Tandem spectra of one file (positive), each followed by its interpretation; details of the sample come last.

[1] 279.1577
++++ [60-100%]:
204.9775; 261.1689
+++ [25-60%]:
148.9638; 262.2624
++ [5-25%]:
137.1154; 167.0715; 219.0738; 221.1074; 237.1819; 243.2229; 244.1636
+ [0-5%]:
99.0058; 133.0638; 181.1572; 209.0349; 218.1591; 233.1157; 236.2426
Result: Ion formula C16H23O4+; adduct and structure open. A better scan would help confirm this. Much of the strong signal is not assigned to this ion. It comes off at 35.8 min.

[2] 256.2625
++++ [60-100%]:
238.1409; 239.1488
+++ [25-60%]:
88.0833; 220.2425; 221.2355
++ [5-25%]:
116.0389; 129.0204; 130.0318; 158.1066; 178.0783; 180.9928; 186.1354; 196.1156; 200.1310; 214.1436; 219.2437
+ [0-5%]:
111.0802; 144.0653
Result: Best ion formula, uncertain: C16H34NO+. A better scan would help confirm this. Much of the strong signal is not assigned to this ion. It comes off at 35.9 min.

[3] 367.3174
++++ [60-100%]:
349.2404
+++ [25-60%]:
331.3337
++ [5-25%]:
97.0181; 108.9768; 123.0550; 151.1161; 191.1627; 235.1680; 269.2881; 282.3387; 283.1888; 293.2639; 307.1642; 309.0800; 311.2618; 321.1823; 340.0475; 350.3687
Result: Best ion formula, uncertain: C21H44NaO3+. This ion alone may not settle the call. It comes off at 36.0 min.

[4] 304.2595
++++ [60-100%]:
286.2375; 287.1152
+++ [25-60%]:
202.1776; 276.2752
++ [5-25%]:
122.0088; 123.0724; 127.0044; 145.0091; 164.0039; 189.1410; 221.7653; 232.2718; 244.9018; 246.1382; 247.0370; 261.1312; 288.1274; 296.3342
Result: Best ion formula, uncertain: C18H35NNaO+. This ion alone may not settle the call. Much of the strong signal is not assigned to this ion. It comes off at 36.0 min.

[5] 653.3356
++++ [60-100%]:
117.0096; 189.0307 [C7H10O4P+]; 245.0929 [C11H18O4P+]
+++ [25-60%]:
211.0514 [C10H12O3P+]; 241.0621 [C11H14O4P+]; 353.1866 [C19H30O4P+]; 383.1975 [C20H32O5P+]; 391.1062 [C16H25O7P2+]; 447.1686 [C20H33O7P2+]
++ [5-25%]:
147.0204 [C5H8O3P+]; 147.0801 [C10H11O+]; 159.0206 [C6H8O3P+]; 259.0126 [C6H13O7P2+]; 297.1254 [C15H22O4P+]; 323.1766 [C18H28O3P+]; 361.0958 [C15H23O6P2+]; 401.2083; 417.1588 [C19H31O6P2+]
Result: Best ion formula, uncertain: C34H55O8P2+. Confidence 0.50. It comes off at 36.0 min.

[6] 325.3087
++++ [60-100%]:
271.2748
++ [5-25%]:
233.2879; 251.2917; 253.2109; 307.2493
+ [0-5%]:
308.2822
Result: Ion formula C21H41O2+; adduct and structure open. A better scan would help confirm this. It comes off at 36.0 min.

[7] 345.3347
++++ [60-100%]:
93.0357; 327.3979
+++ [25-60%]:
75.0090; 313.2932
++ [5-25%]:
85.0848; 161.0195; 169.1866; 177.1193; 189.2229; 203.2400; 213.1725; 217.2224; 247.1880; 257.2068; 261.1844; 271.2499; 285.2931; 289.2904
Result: Best ion formula, uncertain: C21H45O3+. Much of the strong signal is not assigned to this ion. It comes off at 36.1 min.

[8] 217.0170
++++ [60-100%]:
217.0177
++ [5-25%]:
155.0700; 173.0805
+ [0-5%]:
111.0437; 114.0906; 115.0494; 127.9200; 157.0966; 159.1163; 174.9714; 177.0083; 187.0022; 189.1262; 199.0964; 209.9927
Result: By mass alone: 111.0437 C6H7O2+. No formula scored well. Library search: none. It comes off at 36.1 min.

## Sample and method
Organism or sample type: Homo sapiens
MS platform: LTQ Orbitrap Velos
Treatment: mock infection
Time: 3 hours
Method: lipidomics, positive mode
Material: Calu-3 2B4 cells
Title: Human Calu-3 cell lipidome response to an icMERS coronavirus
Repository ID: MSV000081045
